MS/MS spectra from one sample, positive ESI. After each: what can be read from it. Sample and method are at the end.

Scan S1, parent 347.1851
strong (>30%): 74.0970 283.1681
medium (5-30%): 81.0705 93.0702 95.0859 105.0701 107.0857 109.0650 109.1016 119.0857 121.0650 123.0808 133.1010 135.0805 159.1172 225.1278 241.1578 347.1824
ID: The ion is C20H27O5+. Retention 217 s.
Peak assignments: m/z 81.0705 C6H9+; m/z 93.0702 C7H9+; m/z 95.0859 C7H11+; m/z 105.0701 C8H9+; m/z 107.0857 C8H11+; m/z 109.0650 C7H9O+; m/z 109.1016 C8H13+; m/z 119.0857 C9H11+; m/z 121.0650 C8H9O+; m/z 123.0808 C8H11O+; m/z 135.0805 C9H11O+; m/z 225.1278 C16H17O+; m/z 347.1824 precursor

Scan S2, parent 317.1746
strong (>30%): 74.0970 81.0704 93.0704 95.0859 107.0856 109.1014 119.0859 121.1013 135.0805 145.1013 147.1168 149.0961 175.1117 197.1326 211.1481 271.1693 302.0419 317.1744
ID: Tentative composition C19H25O4+. Retention 217 s.
Peak assignments: m/z 81.0704 C6H9+; m/z 93.0704 C7H9+; m/z 95.0859 C7H11+; m/z 107.0856 C8H11+; m/z 109.1014 C8H13+; m/z 119.0859 C9H11+; m/z 135.0805 C9H11O+; m/z 149.0961 C10H13O+; m/z 175.1117 C12H15O+; m/z 197.1326 C15H17+; m/z 211.1481 C16H19+; m/z 271.1693 C18H23O2+ loss of CH2O2; m/z 317.1744 precursor

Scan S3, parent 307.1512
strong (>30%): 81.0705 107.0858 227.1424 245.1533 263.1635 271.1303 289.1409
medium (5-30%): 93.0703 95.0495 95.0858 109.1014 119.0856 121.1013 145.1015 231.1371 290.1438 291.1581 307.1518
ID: Tentative composition C15H24NaO5+. Retention 224 s.
Peak assignments: m/z 81.0705 C6H9+; m/z 93.0703 C7H9+; m/z 95.0495 C6H7O+; m/z 95.0858 C7H11+; m/z 107.0858 C8H11+; m/z 109.1014 C8H13+; m/z 119.0856 C9H11+; m/z 289.1409 C15H22NaO4+ loss of H2O; m/z 307.1518 precursor

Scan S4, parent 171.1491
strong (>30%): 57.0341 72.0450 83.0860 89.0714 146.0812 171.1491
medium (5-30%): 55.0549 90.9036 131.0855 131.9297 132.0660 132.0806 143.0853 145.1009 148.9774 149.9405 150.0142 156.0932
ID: C9H19N2O+; most likely C9H18N2O as [M+H]+. No structure assigned. Retention 228 s.
Peak assignments: m/z 55.0549 C4H7+; m/z 57.0341 C3H5O+; m/z 72.0450 C3H6NO+ loss of C6H13N; m/z 83.0860 C6H11+ loss of C3H8N2O; m/z 89.0714 C3H9N2O+ loss of C6H10; m/z 171.1491 precursor

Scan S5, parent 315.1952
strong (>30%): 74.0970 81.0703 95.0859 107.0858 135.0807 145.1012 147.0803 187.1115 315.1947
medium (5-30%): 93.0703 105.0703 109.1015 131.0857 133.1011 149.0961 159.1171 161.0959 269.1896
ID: The ion is C20H27O3+. Retention 229 s.
Peak assignments: m/z 81.0703 C6H9+; m/z 93.0703 C7H9+; m/z 95.0859 C7H11+; m/z 105.0703 C8H9+; m/z 107.0858 C8H11+; m/z 109.1015 C8H13+; m/z 135.0807 C9H11O+; m/z 147.0803 C10H11O+; m/z 149.0961 C10H13O+; m/z 161.0959 C11H13O+; m/z 187.1115 C13H15O+; m/z 269.1896 C19H25O+ loss of CH2O2; m/z 315.1947 precursor

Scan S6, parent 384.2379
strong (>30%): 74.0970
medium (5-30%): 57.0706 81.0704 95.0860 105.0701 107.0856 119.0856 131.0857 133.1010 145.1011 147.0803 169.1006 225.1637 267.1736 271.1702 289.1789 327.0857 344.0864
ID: Tentative composition C20H34NO6+. Retention 231 s.
Peak assignments: m/z 57.0706 C4H9+; m/z 81.0704 C6H9+; m/z 95.0860 C7H11+; m/z 105.0701 C8H9+; m/z 107.0856 C8H11+; m/z 119.0856 C9H11+; m/z 147.0803 C10H11O+; m/z 169.1006 C13H13+; m/z 225.1637 C17H21+; m/z 271.1702 C18H23O2+

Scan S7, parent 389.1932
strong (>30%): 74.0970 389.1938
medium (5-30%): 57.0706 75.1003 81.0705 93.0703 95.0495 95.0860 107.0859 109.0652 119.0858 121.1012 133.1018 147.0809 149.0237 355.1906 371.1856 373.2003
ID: C20H30NaO6+; most likely C20H30O6 as [M+Na]+. No structure assigned. Retention 231 s.

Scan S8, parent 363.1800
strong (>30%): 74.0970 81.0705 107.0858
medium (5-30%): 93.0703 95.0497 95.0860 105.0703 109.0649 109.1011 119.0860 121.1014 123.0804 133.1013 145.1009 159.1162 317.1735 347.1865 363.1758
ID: The ion is C20H27O6+. Retention 231 s.
Peak assignments: m/z 81.0705 C6H9+; m/z 93.0703 C7H9+; m/z 95.0497 C6H7O+; m/z 95.0860 C7H11+; m/z 105.0703 C8H9+; m/z 107.0858 C8H11+; m/z 109.0649 C7H9O+; m/z 109.1011 C8H13+; m/z 119.0860 C9H11+; m/z 123.0804 C8H11O+

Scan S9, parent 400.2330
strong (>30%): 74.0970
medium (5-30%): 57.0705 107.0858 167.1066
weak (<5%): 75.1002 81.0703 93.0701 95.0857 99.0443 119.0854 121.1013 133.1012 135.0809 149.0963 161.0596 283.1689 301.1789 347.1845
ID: Tentative composition C20H34NO7+. Retention 234 s.
Peak assignments: m/z 57.0705 C4H9+; m/z 107.0858 C8H11+; m/z 135.0809 C9H11O+; m/z 149.0963 C10H13O+; m/z 167.1066 C10H15O2+

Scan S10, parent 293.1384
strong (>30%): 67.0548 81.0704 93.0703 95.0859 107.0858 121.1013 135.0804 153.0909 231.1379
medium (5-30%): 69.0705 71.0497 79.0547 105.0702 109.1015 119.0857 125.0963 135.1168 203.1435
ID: Tentative composition C16H21O5+. Retention 242 s.
Peak assignments: m/z 67.0548 C5H7+; m/z 69.0705 C5H9+; m/z 71.0497 C4H7O+; m/z 79.0547 C6H7+; m/z 81.0704 C6H9+; m/z 93.0703 C7H9+; m/z 95.0859 C7H11+; m/z 105.0702 C8H9+; m/z 107.0858 C8H11+; m/z 109.1015 C8H13+; m/z 119.0857 C9H11+; m/z 125.0963 C8H13O+; m/z 135.0804 C9H11O+; m/z 153.0909 C9H13O2+; m/z 203.1435 C14H19O+ loss of C2H2O4; m/z 231.1379 C15H19O2+ loss of CH2O3

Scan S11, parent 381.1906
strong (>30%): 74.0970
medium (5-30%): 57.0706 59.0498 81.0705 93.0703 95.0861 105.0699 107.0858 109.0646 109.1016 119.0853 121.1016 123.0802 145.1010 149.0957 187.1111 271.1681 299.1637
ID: C20H29O7+; most likely C20H28O7 as [M+H]+. No structure assigned. Much of the strong signal is not assigned to this ion. Retention 249 s.

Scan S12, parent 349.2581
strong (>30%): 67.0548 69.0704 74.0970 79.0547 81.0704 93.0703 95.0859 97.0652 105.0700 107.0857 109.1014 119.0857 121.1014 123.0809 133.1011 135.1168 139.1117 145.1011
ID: Tentative composition C18H37O6+. Retention 252 s.
Structure candidates for C18H36O6 [M+H]+, most likely first: 9,10,12,13-Tetrahydroxyoctadecanoic acid, CCCCCC(O)C(O)CC(O)C(O)CCCCCCCC(=O)O 0.15; 9,10,11,12-tetrahydroxyoctadecanoic acid, CCCCCCC(O)C(O)C(O)C(O)CCCCCCCC(=O)O 0.04; Tetrasclerol E, CCCC(O)C(O)CCC(O)C(O)CCCCCCCCC(=O)O 0.03; none of these 0.78
Peak assignments: m/z 67.0548 C5H7+; m/z 69.0704 C5H9+; m/z 79.0547 C6H7+; m/z 81.0704 C6H9+; m/z 93.0703 C7H9+; m/z 95.0859 C7H11+; m/z 97.0652 C6H9O+; m/z 105.0700 C8H9+; m/z 107.0857 C8H11+; m/z 109.1014 C8H13+; m/z 119.0857 C9H11+; m/z 123.0809 C8H11O+; m/z 139.1117 C9H15O+

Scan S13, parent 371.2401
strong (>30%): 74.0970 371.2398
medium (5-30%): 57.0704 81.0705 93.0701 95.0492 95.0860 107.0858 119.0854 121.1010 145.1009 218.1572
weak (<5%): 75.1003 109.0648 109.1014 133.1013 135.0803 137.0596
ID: Tentative composition C18H36NaO6+. Another ion of the same compound would help confirm this. Retention 252 s.

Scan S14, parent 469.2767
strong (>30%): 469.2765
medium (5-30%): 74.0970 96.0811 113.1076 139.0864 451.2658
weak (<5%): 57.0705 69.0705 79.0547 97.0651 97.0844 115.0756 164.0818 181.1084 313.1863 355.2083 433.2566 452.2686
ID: C21H37N6O6+; most likely C21H36N6O6 as [M+H]+. No structure assigned. Likely class: Fatty Acyls. Retention 257 s.
Structure candidates for C21H36N6O6 [M+H]+, most likely first: O=C(O)CCCCCNc1nc(NCCCCCC(=O)O)nc(NCCCCCC(=O)O)n1 0.43; none of these 0.57
Peak assignments: m/z 57.0705 C4H9+; m/z 69.0705 C5H9+; m/z 74.0970 C4H12N+; m/z 79.0547 C6H7+; m/z 96.0811 C6H10N+; m/z 97.0651 C6H9O+; m/z 113.1076 C6H13N2+; m/z 115.0756 C6H11O2+; m/z 139.0864 C7H11N2O+; m/z 164.0818 C8H10N3O+; m/z 181.1084 C8H13N4O+; m/z 355.2083 C15H27N6O4+; m/z 433.2566 C21H33N6O4+ loss of 2 H2O; m/z 451.2658 C21H35N6O5+ loss of H2O; m/z 469.2765 precursor

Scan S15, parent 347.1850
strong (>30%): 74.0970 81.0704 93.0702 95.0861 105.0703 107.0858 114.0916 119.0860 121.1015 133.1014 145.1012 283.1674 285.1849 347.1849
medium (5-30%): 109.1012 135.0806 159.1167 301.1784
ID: The ion is C20H27O5+. Retention 265 s.
Peak assignments: m/z 81.0704 C6H9+; m/z 93.0702 C7H9+; m/z 95.0861 C7H11+; m/z 105.0703 C8H9+; m/z 107.0858 C8H11+; m/z 109.1012 C8H13+; m/z 119.0860 C9H11+; m/z 135.0806 C9H11O+; m/z 285.1849 C19H25O2+ loss of CH2O3; m/z 347.1849 precursor

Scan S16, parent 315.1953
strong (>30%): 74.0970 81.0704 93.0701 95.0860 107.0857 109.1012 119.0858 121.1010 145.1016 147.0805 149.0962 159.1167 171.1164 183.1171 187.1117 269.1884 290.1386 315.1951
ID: The ion is C20H27O3+. Likely class: Prenol lipids. Retention 266 s.
Peak assignments: m/z 81.0704 C6H9+; m/z 93.0701 C7H9+; m/z 95.0860 C7H11+; m/z 107.0857 C8H11+; m/z 109.1012 C8H13+; m/z 119.0858 C9H11+; m/z 147.0805 C10H11O+; m/z 149.0962 C10H13O+; m/z 171.1164 C13H15+; m/z 183.1171 C14H15+; m/z 187.1117 C13H15O+; m/z 315.1951 precursor

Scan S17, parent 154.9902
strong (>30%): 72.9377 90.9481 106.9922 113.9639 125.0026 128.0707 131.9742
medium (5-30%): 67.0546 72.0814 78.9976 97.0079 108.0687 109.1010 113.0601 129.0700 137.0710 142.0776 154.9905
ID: Reads as iron adduct ion (FeC4H7N2O+). Retention 273 s.

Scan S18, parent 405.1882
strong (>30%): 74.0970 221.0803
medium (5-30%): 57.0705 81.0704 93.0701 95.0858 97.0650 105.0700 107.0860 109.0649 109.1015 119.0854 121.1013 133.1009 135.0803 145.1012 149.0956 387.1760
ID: Tentative composition C20H30NaO7+. Retention 277 s.
Peak assignments: m/z 57.0705 C4H9+; m/z 81.0704 C6H9+; m/z 93.0701 C7H9+; m/z 95.0858 C7H11+; m/z 97.0650 C6H9O+; m/z 105.0700 C8H9+; m/z 107.0860 C8H11+; m/z 109.0649 C7H9O+; m/z 109.1015 C8H13+; m/z 119.0854 C9H11+; m/z 135.0803 C9H11O+; m/z 149.0956 C10H13O+; m/z 221.0803 C12H13O4+

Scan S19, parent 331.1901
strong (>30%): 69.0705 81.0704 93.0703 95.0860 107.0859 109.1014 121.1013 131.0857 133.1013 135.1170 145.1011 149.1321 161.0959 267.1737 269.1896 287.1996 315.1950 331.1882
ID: Precursor loses CH2O2 + H2O to 267.1737. Low-mass fragments fit 161.0959 C11H13O+, 149.1321 C11H17+, 109.1014 C8H13+, 107.0859 C8H11+, 95.0860 C7H11+, 93.0703 C7H9+, 81.0704 C6H9+. Retention 280 s.

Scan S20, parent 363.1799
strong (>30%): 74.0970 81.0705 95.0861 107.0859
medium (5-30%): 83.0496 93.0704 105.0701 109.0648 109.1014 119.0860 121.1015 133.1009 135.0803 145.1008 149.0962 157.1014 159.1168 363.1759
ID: The ion is C20H27O6+. Retention 280 s.
Peak assignments: m/z 81.0705 C6H9+; m/z 83.0496 C5H7O+; m/z 93.0704 C7H9+; m/z 95.0861 C7H11+; m/z 105.0701 C8H9+; m/z 107.0859 C8H11+; m/z 109.0648 C7H9O+; m/z 109.1014 C8H13+; m/z 119.0860 C9H11+; m/z 135.0803 C9H11O+; m/z 149.0962 C10H13O+; m/z 157.1014 C12H13+

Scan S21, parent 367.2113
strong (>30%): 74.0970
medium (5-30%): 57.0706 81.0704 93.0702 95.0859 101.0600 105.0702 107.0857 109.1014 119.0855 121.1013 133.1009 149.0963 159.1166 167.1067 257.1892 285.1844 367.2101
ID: C20H31O6+; most likely C20H30O6 as [M+H]+. No structure assigned. Retention 287 s.
Peak assignments: m/z 57.0706 C4H9+; m/z 81.0704 C6H9+; m/z 93.0702 C7H9+; m/z 95.0859 C7H11+; m/z 101.0600 C5H9O2+; m/z 105.0702 C8H9+; m/z 107.0857 C8H11+; m/z 109.1014 C8H13+; m/z 119.0855 C9H11+; m/z 149.0963 C10H13O+; m/z 167.1067 C10H15O2+; m/z 257.1892 C18H25O+; m/z 285.1844 C19H25O2+ loss of CH6O4; m/z 367.2101 precursor

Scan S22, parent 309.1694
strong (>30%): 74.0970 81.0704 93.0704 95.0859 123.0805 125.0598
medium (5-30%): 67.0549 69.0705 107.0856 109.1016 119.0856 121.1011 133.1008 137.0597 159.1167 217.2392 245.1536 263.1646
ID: C17H25O5+; most likely C17H24O5 as [M+H]+. No structure assigned. Retention 290 s.
Peak assignments: m/z 67.0549 C5H7+; m/z 69.0705 C5H9+; m/z 81.0704 C6H9+; m/z 93.0704 C7H9+; m/z 95.0859 C7H11+; m/z 107.0856 C8H11+; m/z 109.1016 C8H13+; m/z 119.0856 C9H11+; m/z 123.0805 C8H11O+; m/z 125.0598 C7H9O2+; m/z 137.0597 C8H9O2+; m/z 245.1536 C16H21O2+ loss of CH2O2 + H2O; m/z 263.1646 C16H23O3+ loss of CH2O2

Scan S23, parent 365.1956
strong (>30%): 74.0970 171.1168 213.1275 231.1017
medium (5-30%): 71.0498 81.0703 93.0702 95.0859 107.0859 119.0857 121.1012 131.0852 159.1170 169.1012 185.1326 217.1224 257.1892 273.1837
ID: C20H29O6+; most likely C20H28O6 as [M+H]+. No structure assigned. Retention 290 s.
Peak assignments: m/z 71.0498 C4H7O+; m/z 81.0703 C6H9+; m/z 93.0702 C7H9+; m/z 95.0859 C7H11+; m/z 107.0859 C8H11+; m/z 119.0857 C9H11+; m/z 169.1012 C13H13+; m/z 171.1168 C13H15+; m/z 185.1326 C14H17+; m/z 213.1275 C15H17O+; m/z 217.1224 C14H17O2+; m/z 231.1017 C14H15O3+; m/z 257.1892 C18H25O+

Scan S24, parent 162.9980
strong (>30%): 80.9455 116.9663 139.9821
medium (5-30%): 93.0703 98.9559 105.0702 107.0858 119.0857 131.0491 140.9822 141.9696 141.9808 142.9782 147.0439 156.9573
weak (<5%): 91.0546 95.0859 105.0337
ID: Likely inorganic or metal-containing ion. Retention 292 s.

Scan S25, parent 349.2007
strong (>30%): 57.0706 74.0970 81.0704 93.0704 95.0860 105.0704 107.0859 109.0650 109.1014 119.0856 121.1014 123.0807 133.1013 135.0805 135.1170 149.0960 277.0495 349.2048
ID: C20H29O5+; most likely C20H28O5 as [M+H]+. No structure assigned. Retention 295 s.
Peak assignments: m/z 57.0706 C4H9+; m/z 81.0704 C6H9+; m/z 93.0704 C7H9+; m/z 95.0860 C7H11+; m/z 105.0704 C8H9+; m/z 107.0859 C8H11+; m/z 109.0650 C7H9O+; m/z 109.1014 C8H13+; m/z 119.0856 C9H11+; m/z 123.0807 C8H11O+; m/z 135.0805 C9H11O+; m/z 149.0960 C10H13O+; m/z 349.2048 precursor

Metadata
Source given for the study: environmental samples
Mass spectrometer: Q Exactive HF
Preparation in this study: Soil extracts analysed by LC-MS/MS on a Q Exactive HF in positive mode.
Material: forest soil
Setting: forest
Method: positive mode LC-MS/MS, Q Exactive HF
Data set: Tuebingen Forest Soil Meta-Metabolome
